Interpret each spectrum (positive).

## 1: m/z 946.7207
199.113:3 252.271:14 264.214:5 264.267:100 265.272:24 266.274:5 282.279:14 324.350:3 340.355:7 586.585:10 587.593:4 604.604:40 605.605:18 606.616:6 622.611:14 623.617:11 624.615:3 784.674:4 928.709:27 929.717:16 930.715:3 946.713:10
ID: Probably Hex2Cer 40:1;O2, C52H99NO13, as [M+H]+. (p = 0.88). Retention time: 654 s.
Annotated peaks: 264.214 C13H30NO4+; 264.267 C18H34N+; 282.279 C18H36NO+; 340.355 C22H46NO+; 586.585 C40H76NO+; 604.604 C40H78NO2+; 606.616 C40H80NO2+; 622.611 C40H80NO3+; 784.674 C50H90NO5+; 928.709 C52H98NO12+ loss of H2O; 946.713 C52H100NO13+ precursor

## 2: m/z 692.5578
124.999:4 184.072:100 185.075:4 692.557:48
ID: Probably PC O-30:0, C38H78NO7P, as [M+H]+. (p = 0.87). Retention time: 682 s.

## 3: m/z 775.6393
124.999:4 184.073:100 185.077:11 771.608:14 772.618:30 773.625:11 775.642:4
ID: Probably PC O-36:1, C44H88NO7P, as [M+H]+. The selected precursor is its M+1 isotope peak. (p = 0.87). Retention time: 714 s.

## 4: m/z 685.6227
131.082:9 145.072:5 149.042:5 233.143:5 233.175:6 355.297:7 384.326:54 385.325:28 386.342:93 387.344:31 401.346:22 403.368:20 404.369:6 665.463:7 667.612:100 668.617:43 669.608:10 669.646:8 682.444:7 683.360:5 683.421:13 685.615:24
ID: Tentative composition C44H81N2O3+. (p = 0.59). Retention time: 800 s.
Annotated peaks: 131.082 C5H11N2O2+; 384.326 C26H42NO+; 386.342 C26H44NO+; 403.368 C26H47N2O+; 667.612 C44H79N2O2+ loss of H2O; 685.615 C44H81N2O3+ precursor
Ranked candidates for C44H80N2O3 [M+H]+: CCCCCCCCCCCCCCCCCC(=O)NCc1cccc(CNC(=O)CCCCCCCCCCC(O)CCCCCC)c1 0.26; none of these 0.74

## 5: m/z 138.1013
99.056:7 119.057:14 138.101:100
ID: Tentative composition C7H12N3+. A better scan would help confirm this. Retention time: 849 s.

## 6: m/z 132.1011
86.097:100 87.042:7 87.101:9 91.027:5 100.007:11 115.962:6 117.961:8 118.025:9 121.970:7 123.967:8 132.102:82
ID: Ion C6H14NO2+, likely [M+H]+ of C6H13NO2; structure open. Likely class: Carboxylic acids and derivatives. A better scan would help confirm this. (p = 0.87). Retention time: 859 s.
Annotated peaks: 86.097 C5H12N+ loss of CH2O2; 132.102 C6H14NO2+ precursor
Ranked candidates for C6H13NO2 [M+H]+: Leucine, CC(C)CC(N)C(=O)O 0.33; none of these 0.67

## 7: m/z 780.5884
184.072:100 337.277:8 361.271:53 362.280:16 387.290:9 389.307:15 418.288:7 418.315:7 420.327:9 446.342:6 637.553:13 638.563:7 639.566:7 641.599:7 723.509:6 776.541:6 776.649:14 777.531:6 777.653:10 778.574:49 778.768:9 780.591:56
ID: Tentative composition C45H83NO7P+. (p = 0.75). Retention time: 863 s.
Annotated peaks: 361.271 C23H37O3+; 387.290 C25H39O3+; 446.342 C24H49NO4P+; 638.563 C39H77NO3P+; 639.566 C43H75O3+; 780.591 C45H83NO7P+ precursor

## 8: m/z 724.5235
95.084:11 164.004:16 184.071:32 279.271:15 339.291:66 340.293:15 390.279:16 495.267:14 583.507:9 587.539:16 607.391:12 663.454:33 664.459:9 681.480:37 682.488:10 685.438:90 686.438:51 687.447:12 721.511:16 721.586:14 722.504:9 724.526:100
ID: Tentative composition C39H76NNaO7P+. Likely class: Glycerophospholipids. This ion alone may not settle the call. (p = 0.87). Retention time: 866 s.
Annotated peaks: 583.507 C37H68NaO3+; 587.539 C37H72NaO3+; 681.480 C37H71NaO7P+ loss of C2H5N; 724.526 C39H76NNaO7P+ precursor

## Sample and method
Sample origin: Homo sapiens
Mass spectrometer: maXis
Method: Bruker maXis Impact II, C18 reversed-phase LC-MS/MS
Clinical group: cystic fibrosis
Extract: ethyl acetate and methanol
Material: sputum
Dataset: Longitudinal CF Sputum Samples
